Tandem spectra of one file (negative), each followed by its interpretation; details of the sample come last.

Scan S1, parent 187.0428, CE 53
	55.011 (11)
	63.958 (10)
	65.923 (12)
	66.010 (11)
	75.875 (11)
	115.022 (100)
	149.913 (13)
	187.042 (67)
Tentative formulas, best first: C8H11O3S- 0.33. tR 6.2 min.

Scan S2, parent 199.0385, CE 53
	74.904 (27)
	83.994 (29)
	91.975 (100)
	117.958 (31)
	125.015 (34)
Likely inorganic or metal-containing ion. (p = 0.65). tR 6.5 min.

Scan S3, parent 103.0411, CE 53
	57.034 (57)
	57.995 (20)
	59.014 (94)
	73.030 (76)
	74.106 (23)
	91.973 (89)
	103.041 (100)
No confident match or formula. tR 6.9 min.

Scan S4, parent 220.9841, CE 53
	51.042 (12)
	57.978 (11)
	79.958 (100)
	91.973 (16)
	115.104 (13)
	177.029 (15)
Likely inorganic or metal-containing ion. (p = 0.65). tR 7.3 min.

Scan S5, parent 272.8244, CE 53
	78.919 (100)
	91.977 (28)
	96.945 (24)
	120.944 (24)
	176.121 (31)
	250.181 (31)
Likely inorganic or metal-containing ion. (p = 0.65). tR 7.8 min.

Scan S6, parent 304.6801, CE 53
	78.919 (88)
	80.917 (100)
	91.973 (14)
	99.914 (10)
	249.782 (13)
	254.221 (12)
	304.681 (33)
Likely inorganic or metal-containing ion. (p = 0.65). tR 7.8 min.

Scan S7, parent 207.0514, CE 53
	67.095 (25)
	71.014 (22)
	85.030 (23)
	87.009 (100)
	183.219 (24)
Tentative composition C7H11O7-. (p = 0.80). tR 8.7 min.
Peak assignments: 71.014 C3H3O2- | 85.030 C4H5O2- | 87.009 C3H3O3-

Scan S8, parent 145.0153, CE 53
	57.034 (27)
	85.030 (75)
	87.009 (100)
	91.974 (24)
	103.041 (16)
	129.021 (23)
Not annotated. tR 9.1 min.

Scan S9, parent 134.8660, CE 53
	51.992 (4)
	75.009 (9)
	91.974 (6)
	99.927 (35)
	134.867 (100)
Likely inorganic or metal-containing ion. (p = 0.65) The spectrum may be mixed. tR 9.5 min.

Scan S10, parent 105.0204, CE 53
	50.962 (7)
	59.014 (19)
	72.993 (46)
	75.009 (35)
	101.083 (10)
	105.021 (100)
Unknown. tR 9.5 min.

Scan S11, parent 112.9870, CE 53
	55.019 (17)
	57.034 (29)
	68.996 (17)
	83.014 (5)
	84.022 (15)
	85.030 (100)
No confident match or formula. The spectrum may be mixed. tR 9.7 min.

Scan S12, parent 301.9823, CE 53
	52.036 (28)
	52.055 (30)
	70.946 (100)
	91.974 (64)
Likely inorganic or metal-containing ion. (p = 0.65). tR 9.7 min.

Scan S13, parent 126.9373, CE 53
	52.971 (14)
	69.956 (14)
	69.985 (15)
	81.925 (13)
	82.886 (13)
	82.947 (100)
Likely inorganic or metal-containing ion. (p = 0.65). tR 9.9 min.

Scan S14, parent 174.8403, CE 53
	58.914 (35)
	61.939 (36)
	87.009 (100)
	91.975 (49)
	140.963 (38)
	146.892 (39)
Likely inorganic or metal-containing ion. (p = 0.65). tR 10.1 min.

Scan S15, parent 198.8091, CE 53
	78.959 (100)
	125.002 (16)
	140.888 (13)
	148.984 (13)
Likely inorganic or metal-containing ion. (p = 0.65). tR 10.1 min.

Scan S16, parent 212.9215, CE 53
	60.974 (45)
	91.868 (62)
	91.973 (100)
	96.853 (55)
Likely inorganic or metal-containing ion. (p = 0.65). tR 10.5 min.

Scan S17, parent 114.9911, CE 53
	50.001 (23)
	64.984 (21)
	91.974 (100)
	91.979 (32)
Likely inorganic or metal-containing ion. (p = 0.65). tR 11.4 min.

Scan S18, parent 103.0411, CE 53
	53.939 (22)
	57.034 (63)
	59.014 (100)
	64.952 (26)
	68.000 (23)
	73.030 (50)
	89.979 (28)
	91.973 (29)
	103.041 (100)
Unassigned. tR 11.8 min.

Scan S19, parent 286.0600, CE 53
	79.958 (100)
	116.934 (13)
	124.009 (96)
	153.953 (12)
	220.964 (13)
Likely inorganic or metal-containing ion. (p = 0.65). tR 12.6 min.

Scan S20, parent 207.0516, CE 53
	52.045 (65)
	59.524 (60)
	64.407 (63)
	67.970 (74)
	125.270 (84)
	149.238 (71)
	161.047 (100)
Ion formula C7H11O7-; adduct and structure open. A better scan would help confirm this. Some main peaks are unassigned, so the spectrum may be mixed. tR 12.9 min.

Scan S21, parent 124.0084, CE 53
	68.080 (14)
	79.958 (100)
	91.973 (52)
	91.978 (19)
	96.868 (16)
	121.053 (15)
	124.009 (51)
Likely inorganic or metal-containing ion. (p = 0.65). tR 13.4 min.

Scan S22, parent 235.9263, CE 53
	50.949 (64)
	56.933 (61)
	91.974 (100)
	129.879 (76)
Likely inorganic or metal-containing ion. (p = 0.65). tR 13.6 min.

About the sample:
Source: Rattus norvegicus
MS platform: Thermo Q Exactive Orbitrap
Treatment: fluoxetine
Material: serum
Dose: 15 mg/kg/day
Health: control (group housed)
Time: 3 weeks treatment
This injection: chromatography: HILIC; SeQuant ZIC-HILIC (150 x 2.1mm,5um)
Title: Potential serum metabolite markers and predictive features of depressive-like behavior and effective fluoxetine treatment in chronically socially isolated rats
